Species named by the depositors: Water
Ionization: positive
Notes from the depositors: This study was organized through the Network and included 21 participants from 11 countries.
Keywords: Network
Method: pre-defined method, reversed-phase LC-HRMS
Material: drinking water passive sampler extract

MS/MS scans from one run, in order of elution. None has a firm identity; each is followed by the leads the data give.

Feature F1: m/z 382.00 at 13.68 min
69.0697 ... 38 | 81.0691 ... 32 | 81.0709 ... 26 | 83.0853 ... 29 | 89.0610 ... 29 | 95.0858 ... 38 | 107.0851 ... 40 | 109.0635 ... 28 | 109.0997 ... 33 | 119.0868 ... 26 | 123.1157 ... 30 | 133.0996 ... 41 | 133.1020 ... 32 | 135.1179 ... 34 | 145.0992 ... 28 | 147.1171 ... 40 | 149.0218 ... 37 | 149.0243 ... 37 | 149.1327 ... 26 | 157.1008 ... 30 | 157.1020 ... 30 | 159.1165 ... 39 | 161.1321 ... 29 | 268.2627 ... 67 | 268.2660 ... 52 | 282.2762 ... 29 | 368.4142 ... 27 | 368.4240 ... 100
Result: Small ions: 149.1327 C11H17+, 147.1171 C11H15+, 95.0858 C7H11+, 83.0853 C6H11+, 69.0697 C5H9+. No formula scored well. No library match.

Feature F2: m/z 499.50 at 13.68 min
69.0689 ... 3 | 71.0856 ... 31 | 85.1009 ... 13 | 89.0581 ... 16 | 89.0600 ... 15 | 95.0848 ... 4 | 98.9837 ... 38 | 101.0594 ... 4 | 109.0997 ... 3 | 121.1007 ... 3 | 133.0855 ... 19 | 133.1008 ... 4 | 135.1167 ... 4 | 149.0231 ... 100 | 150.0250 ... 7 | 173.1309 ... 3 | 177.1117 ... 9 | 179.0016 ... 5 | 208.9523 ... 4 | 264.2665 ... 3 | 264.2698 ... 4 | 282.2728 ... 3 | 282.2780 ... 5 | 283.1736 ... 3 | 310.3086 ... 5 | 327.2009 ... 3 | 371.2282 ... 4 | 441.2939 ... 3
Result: Small ions: 149.0231 C8H5O3+, 89.0600 C4H9O2+, 85.1009 C6H13+, 71.0856 C5H11+. Commonly read as 149.0231 (phthalate), though other structures fit. No formula scored well. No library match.

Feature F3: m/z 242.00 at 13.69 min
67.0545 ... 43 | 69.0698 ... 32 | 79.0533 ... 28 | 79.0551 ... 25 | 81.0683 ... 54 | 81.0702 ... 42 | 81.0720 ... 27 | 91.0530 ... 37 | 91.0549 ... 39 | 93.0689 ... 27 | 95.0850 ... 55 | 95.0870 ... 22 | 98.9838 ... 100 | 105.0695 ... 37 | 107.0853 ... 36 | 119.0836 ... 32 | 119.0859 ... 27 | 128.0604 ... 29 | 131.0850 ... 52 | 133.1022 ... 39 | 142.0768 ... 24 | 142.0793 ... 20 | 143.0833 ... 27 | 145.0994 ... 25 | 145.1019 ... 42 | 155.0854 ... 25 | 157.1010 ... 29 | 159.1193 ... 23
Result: No formula scored well. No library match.

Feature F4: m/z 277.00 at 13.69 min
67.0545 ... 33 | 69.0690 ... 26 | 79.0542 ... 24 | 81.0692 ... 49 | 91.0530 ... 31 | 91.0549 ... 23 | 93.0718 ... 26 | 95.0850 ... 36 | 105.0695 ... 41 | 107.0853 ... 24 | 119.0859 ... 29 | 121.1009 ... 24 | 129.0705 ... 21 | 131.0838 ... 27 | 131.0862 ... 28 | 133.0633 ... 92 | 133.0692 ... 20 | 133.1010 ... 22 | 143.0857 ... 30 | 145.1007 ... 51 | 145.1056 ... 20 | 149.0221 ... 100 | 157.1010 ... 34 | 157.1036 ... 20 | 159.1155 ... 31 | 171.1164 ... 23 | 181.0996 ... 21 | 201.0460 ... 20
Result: Small ions: 79.0542 C6H7+, 67.0545 C5H7+. No formula scored well. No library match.

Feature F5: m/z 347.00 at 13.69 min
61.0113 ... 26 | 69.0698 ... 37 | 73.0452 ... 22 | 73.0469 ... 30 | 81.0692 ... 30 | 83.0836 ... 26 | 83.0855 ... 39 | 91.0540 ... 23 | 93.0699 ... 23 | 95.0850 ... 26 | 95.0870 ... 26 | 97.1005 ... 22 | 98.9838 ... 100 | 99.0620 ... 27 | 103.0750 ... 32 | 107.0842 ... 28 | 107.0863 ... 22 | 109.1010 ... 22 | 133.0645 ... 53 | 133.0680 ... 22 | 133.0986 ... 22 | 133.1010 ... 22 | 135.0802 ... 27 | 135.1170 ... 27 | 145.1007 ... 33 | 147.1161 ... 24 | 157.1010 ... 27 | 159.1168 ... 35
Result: Small ions: 135.1170 C10H15+, 133.0645 C9H9O+, 109.1010 C8H13+, 103.0750 C5H11O2+, 93.0699 C7H9+, 91.0540 C7H7+, 83.0855 C6H11+, 69.0698 C5H9+. Commonly read as 91.0540 (benzyl or tropylium), though other structures fit. No formula scored well. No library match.

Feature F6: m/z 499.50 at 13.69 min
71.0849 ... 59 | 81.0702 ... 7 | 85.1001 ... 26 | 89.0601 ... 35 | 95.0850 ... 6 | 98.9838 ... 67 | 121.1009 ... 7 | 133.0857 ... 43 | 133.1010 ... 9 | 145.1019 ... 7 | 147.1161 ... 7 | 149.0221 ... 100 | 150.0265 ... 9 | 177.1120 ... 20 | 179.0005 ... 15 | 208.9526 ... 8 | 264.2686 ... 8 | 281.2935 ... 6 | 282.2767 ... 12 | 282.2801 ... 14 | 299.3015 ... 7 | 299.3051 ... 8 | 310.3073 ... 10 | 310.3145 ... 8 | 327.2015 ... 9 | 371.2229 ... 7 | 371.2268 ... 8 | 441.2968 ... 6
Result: Small ions: 121.1009 C9H13+, 89.0601 C4H9O2+, 81.0702 C6H9+. Commonly read as 89.0601 (polyethylene glycol unit), though other structures fit. No formula scored well. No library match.

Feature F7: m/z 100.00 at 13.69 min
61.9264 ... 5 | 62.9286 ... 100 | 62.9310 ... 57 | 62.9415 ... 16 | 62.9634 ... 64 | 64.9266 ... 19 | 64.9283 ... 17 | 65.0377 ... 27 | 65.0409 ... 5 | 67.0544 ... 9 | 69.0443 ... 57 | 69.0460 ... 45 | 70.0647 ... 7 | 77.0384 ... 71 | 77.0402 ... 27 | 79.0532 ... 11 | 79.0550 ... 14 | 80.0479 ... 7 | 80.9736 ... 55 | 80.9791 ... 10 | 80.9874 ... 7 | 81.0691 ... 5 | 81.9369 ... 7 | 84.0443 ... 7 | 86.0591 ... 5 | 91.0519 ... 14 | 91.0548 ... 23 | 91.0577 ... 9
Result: No formula scored well. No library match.

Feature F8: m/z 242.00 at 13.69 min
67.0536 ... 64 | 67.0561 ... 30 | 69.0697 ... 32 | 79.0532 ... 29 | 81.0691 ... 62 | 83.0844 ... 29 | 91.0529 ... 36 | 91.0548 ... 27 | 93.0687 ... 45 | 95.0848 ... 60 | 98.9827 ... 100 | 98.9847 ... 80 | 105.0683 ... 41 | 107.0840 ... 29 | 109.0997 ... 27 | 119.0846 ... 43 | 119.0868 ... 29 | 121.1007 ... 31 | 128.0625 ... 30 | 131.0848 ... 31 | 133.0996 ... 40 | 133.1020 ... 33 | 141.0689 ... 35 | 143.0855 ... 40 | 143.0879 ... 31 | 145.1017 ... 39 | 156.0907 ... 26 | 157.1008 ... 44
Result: No formula scored well. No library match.

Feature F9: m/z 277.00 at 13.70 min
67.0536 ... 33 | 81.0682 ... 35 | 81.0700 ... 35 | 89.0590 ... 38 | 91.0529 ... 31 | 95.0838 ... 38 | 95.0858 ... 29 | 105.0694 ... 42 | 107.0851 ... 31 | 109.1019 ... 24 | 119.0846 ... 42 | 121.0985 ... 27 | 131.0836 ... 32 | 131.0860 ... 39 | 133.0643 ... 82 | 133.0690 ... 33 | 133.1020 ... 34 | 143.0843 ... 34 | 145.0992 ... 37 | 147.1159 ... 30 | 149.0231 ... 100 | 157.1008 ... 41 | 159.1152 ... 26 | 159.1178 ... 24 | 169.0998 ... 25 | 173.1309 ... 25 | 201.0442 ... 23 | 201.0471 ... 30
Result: Small ions: 149.0231 C8H5O3+. Commonly read as 149.0231 (phthalate), though other structures fit. No formula scored well. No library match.

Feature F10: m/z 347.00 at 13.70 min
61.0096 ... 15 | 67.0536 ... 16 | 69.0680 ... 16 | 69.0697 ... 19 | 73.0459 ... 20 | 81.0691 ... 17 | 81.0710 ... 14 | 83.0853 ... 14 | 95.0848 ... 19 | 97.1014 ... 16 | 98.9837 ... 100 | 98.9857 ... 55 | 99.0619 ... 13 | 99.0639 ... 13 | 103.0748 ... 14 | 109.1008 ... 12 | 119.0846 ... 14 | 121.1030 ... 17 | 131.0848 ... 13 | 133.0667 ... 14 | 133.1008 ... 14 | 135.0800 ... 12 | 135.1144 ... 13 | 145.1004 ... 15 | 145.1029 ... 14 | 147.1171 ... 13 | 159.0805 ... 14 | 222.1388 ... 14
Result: Small ions: 109.1008 C8H13+, 97.1014 C7H13+, 83.0853 C6H11+, 69.0697 C5H9+. No formula scored well. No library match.

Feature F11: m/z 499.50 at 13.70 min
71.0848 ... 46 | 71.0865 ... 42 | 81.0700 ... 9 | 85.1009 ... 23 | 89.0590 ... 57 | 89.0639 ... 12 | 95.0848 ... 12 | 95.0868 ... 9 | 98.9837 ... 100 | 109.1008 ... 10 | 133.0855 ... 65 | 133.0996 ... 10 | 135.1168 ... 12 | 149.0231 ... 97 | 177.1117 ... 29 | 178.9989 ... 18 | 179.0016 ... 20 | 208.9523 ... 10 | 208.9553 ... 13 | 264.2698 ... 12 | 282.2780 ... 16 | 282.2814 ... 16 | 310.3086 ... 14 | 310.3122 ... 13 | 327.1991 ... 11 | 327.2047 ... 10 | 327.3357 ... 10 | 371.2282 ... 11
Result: Small ions: 149.0231 C8H5O3+, 135.1168 C10H15+, 109.1008 C8H13+, 85.1009 C6H13+, 81.0700 C6H9+. Commonly read as 149.0231 (phthalate), though other structures fit. No formula scored well. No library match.

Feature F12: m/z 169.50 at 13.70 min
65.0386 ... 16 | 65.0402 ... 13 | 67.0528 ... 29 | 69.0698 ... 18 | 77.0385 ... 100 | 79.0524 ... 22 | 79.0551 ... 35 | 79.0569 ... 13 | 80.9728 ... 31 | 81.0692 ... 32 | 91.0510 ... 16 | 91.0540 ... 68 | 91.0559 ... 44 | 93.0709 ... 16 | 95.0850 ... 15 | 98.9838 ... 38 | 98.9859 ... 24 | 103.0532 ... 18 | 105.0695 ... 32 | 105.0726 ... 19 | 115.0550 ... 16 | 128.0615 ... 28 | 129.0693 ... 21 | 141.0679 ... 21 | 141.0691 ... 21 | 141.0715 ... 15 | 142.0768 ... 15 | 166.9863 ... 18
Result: No formula scored well. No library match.

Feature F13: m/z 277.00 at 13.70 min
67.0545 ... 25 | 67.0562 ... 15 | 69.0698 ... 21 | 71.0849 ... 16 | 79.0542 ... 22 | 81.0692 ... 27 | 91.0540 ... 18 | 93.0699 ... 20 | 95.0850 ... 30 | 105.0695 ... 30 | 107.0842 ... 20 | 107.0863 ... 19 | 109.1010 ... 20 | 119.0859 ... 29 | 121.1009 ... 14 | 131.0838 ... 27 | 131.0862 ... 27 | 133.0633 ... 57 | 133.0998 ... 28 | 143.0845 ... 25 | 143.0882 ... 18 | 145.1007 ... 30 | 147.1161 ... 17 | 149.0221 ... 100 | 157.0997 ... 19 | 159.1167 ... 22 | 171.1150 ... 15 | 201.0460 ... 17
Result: Small ions: 93.0699 C7H9+, 91.0540 C7H7+, 79.0542 C6H7+, 69.0698 C5H9+, 67.0545 C5H7+. Commonly read as 91.0540 (benzyl or tropylium), though other structures fit. No formula scored well. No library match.

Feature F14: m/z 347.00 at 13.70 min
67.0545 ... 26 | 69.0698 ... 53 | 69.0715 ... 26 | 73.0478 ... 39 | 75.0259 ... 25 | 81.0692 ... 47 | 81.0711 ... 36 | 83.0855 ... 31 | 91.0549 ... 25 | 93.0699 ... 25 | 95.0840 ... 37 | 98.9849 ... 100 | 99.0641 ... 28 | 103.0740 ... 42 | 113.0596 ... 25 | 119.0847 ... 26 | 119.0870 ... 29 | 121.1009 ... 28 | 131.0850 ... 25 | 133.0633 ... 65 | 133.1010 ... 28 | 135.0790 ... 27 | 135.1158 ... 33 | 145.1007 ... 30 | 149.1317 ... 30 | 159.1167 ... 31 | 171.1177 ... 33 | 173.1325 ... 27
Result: Small ions: 121.1009 C9H13+, 113.0596 C6H9O2+, 93.0699 C7H9+, 83.0855 C6H11+, 69.0698 C5H9+, 67.0545 C5H7+. No formula scored well. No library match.

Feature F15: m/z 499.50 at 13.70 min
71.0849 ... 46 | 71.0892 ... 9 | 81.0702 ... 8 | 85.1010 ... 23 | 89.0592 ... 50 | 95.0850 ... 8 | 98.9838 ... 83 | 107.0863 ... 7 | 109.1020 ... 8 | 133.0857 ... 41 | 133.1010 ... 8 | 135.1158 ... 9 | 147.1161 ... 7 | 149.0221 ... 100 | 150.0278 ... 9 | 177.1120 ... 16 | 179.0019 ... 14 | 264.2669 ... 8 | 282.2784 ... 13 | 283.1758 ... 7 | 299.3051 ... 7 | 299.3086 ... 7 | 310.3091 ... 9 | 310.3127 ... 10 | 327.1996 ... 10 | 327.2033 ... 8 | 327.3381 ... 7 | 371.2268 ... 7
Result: Small ions: 85.1010 C6H13+, 81.0702 C6H9+. No formula scored well. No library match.

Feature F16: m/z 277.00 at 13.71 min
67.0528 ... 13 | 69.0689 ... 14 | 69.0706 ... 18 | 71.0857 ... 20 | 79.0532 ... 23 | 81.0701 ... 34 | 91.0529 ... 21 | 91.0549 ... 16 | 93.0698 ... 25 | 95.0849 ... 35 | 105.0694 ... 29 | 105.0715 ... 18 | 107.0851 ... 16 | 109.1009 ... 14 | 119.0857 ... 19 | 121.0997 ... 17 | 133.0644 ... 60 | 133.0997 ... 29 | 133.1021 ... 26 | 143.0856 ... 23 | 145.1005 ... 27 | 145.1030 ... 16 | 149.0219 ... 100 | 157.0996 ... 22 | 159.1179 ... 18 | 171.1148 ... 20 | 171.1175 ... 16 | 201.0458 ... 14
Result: Small ions: 93.0698 C7H9+, 71.0857 C5H11+. No formula scored well. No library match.

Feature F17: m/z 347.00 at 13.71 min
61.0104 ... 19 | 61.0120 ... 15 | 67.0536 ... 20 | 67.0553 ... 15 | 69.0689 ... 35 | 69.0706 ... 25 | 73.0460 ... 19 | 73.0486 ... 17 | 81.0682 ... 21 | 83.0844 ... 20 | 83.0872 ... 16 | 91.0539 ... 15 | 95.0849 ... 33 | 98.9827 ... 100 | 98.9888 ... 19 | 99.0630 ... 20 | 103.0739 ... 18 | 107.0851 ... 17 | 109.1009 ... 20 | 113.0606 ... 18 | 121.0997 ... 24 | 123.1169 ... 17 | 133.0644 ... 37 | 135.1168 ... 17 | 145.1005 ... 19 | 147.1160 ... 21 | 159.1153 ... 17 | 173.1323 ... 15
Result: Small ions: 135.1168 C10H15+, 123.1169 C9H15+, 109.1009 C8H13+, 107.0851 C8H11+, 91.0539 C7H7+. Commonly read as 91.0539 (benzyl or tropylium), though other structures fit. No formula scored well. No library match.

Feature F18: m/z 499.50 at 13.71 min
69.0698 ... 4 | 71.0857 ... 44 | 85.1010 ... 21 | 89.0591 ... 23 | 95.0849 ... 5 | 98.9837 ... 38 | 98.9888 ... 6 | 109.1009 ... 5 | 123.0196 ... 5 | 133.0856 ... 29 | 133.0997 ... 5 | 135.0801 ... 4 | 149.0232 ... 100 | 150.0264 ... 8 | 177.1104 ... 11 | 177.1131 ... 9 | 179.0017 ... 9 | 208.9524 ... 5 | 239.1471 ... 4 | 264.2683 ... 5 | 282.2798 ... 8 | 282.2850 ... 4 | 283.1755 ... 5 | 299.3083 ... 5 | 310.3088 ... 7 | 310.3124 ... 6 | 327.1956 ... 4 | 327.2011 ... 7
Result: Small ions: 149.0232 C8H5O3+, 85.1010 C6H13+, 71.0857 C5H11+. Commonly read as 149.0232 (phthalate), though other structures fit. No formula scored well. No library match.

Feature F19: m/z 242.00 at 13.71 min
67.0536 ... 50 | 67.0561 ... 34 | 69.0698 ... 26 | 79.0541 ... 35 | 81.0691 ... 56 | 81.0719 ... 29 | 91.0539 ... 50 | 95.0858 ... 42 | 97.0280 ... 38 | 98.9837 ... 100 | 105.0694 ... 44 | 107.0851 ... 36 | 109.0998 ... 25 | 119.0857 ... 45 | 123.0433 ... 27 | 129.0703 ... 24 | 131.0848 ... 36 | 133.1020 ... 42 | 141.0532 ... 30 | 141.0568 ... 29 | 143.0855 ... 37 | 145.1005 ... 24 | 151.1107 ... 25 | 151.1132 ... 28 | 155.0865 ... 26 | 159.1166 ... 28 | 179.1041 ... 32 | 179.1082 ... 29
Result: No formula scored well. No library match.
